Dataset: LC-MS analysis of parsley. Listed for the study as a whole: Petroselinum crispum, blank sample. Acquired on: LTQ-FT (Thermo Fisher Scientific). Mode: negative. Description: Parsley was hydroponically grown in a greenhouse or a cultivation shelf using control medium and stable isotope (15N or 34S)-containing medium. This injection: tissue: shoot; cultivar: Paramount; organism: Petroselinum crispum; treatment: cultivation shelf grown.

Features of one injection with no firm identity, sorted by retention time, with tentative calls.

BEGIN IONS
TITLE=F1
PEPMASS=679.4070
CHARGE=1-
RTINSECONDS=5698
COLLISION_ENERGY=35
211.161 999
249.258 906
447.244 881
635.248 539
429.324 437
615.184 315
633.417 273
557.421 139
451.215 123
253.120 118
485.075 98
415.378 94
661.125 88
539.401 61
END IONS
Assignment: Ion formula probably C37H59O11-. Another ion of the same compound would help confirm this. Some main peaks are unassigned, so the spectrum may be mixed.

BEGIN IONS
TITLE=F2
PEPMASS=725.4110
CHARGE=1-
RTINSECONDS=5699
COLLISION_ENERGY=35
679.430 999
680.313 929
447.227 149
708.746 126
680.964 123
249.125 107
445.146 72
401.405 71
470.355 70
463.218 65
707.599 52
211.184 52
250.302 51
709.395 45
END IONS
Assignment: Ion formula probably C38H61O13-. A better scan would help confirm this. Some main peaks are unassigned, so the spectrum may be mixed.

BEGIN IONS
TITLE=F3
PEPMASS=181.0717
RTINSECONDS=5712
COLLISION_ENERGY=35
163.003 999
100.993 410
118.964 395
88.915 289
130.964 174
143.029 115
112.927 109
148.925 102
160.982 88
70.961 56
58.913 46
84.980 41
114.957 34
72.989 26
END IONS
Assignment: Ion formula probably C6H13O6-. Some main peaks are unassigned, so the spectrum may be mixed.

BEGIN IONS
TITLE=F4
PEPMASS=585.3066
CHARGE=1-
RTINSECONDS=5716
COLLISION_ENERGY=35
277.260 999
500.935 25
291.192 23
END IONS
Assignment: Ion formula probably C33H45O9-. A better scan would help confirm this. Some main peaks are unassigned, so the spectrum may be mixed.

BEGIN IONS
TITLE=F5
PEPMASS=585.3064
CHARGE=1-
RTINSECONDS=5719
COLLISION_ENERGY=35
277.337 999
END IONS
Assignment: Ion formula probably C33H45O9-. A better scan would help confirm this. Some main peaks are unassigned, so the spectrum may be mixed.

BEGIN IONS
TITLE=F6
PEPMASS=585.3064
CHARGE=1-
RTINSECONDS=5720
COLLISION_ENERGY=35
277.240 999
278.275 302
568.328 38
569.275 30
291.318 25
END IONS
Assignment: Ion formula probably C33H45O9-. A better scan would help confirm this.

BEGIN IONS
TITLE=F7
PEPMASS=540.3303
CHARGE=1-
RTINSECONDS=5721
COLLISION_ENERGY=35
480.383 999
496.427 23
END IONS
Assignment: Ion formula probably C25H51NO9P-. A better scan would help confirm this. Some main peaks are unassigned, so the spectrum may be mixed.

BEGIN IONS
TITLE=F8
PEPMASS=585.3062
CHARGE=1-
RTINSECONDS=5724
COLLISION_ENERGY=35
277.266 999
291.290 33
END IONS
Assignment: Ion formula probably C33H45O9-. A better scan would help confirm this. Some main peaks are unassigned, so the spectrum may be mixed.

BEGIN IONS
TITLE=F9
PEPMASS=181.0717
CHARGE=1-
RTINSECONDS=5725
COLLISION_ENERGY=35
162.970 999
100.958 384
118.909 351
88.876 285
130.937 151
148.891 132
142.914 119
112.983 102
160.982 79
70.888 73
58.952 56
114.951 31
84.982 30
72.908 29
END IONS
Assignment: Ion formula probably C6H13O6-. Some main peaks are unassigned, so the spectrum may be mixed.

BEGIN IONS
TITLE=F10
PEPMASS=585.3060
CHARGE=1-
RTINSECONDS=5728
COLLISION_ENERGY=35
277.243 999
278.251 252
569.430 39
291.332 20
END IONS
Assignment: Ion formula probably C33H45O9-. A better scan would help confirm this. Some main peaks are unassigned, so the spectrum may be mixed.

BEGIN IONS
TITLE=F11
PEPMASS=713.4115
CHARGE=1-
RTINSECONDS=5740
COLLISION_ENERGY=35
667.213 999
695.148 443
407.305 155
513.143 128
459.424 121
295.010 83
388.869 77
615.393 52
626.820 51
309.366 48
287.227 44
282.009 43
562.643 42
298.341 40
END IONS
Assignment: Ion formula probably C37H61O13-. A better scan would help confirm this. Some main peaks are unassigned, so the spectrum may be mixed.

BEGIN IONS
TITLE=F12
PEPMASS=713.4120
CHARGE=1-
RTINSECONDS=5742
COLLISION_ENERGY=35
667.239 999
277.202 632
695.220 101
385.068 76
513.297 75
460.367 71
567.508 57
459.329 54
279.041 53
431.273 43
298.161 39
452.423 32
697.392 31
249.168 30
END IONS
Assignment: Ion formula probably C37H61O13-. A better scan would help confirm this. Some main peaks are unassigned, so the spectrum may be mixed.

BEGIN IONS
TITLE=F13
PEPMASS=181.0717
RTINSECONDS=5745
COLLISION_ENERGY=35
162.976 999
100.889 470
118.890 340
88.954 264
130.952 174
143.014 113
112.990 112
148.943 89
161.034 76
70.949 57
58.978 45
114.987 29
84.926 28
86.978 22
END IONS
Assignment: Ion formula probably C6H13O6-. Some main peaks are unassigned, so the spectrum may be mixed.

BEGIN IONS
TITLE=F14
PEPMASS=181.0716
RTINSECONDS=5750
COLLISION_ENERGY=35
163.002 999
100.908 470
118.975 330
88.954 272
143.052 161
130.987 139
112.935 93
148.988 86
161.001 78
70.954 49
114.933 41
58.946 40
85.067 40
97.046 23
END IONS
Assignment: Ion formula probably C6H13O6-. Some main peaks are unassigned, so the spectrum may be mixed.

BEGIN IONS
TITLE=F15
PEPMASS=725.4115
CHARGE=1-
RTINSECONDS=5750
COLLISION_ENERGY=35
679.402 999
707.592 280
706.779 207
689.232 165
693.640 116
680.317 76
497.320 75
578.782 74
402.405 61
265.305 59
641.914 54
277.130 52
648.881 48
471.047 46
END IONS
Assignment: Ion formula probably C38H61O13-.

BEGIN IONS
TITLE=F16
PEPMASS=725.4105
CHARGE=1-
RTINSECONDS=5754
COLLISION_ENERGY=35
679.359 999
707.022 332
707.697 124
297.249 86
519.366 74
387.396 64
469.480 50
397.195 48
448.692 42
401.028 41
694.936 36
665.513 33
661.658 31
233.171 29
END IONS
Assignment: Ion formula probably C38H61O13-. A better scan would help confirm this. Some main peaks are unassigned, so the spectrum may be mixed.

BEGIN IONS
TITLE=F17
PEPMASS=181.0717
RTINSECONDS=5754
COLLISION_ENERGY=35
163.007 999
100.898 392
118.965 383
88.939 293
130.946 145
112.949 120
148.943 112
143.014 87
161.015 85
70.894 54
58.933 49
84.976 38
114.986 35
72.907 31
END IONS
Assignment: Ion formula probably C6H13O6-. Some main peaks are unassigned, so the spectrum may be mixed.

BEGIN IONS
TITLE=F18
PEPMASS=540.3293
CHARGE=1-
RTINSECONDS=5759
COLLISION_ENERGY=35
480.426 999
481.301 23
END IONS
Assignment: Ion formula probably C25H51NO9P-. A better scan would help confirm this. Some main peaks are unassigned, so the spectrum may be mixed.

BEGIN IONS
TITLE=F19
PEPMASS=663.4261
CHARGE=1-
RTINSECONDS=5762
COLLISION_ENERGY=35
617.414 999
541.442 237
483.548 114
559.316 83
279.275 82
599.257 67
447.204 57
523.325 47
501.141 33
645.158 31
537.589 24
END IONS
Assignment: Ion formula probably C41H59O7-.

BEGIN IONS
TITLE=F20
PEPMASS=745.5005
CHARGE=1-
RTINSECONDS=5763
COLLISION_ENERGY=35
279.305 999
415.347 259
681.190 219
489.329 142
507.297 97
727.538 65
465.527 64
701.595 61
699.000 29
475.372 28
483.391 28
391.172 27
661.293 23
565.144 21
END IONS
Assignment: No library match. Candidate ion formulas, none certain: C42H69N2O9- (63% of fragment height).

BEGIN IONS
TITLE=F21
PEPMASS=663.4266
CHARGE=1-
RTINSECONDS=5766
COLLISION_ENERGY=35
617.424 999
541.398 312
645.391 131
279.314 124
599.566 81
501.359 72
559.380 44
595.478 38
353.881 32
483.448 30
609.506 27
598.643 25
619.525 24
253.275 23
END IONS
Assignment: Ion formula probably C41H59O7-.

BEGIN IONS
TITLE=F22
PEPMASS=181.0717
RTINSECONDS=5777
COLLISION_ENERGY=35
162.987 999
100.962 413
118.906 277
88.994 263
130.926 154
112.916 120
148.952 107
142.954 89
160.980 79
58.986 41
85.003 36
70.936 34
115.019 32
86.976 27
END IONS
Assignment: Ion formula probably C6H13O6-. Some main peaks are unassigned, so the spectrum may be mixed.

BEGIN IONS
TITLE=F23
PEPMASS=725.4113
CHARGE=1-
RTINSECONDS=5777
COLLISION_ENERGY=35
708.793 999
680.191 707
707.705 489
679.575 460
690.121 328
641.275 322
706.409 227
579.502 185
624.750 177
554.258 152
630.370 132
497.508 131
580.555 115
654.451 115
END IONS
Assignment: Ion formula probably C38H61O13-. Some main peaks are unassigned, so the spectrum may be mixed.

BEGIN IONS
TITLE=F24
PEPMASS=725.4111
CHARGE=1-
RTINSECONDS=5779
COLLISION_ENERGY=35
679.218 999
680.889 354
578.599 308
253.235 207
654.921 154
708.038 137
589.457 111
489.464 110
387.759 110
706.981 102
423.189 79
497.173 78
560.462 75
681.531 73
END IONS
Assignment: Ion formula probably C38H61O13-. Some main peaks are unassigned, so the spectrum may be mixed.

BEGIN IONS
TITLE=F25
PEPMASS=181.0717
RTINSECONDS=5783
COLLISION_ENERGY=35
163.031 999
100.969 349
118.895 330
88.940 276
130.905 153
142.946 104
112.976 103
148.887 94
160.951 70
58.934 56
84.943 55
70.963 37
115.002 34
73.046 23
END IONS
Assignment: Ion formula probably C6H13O6-. Some main peaks are unassigned, so the spectrum may be mixed.

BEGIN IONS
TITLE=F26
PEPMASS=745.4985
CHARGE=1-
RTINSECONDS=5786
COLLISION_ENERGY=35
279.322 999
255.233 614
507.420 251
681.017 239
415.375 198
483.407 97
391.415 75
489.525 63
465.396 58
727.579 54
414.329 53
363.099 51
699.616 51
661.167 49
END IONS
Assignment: Ion formula probably C40H74O10P-. A better scan would help confirm this. Some main peaks are unassigned, so the spectrum may be mixed.

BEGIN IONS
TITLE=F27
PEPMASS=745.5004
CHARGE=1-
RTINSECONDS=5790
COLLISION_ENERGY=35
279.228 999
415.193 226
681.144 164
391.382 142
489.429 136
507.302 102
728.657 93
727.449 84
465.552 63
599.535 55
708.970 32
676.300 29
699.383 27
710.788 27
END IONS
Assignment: Ion formula probably C40H74O10P-. Some main peaks are unassigned, so the spectrum may be mixed.

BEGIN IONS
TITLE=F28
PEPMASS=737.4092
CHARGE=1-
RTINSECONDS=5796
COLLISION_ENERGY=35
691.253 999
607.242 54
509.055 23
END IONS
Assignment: Ion formula probably C39H61O13-. A better scan would help confirm this. Some main peaks are unassigned, so the spectrum may be mixed.

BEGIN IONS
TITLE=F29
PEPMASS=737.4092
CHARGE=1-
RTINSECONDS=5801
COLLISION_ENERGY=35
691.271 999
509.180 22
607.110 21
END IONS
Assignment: Ion formula probably C39H61O13-. A better scan would help confirm this. Some main peaks are unassigned, so the spectrum may be mixed.
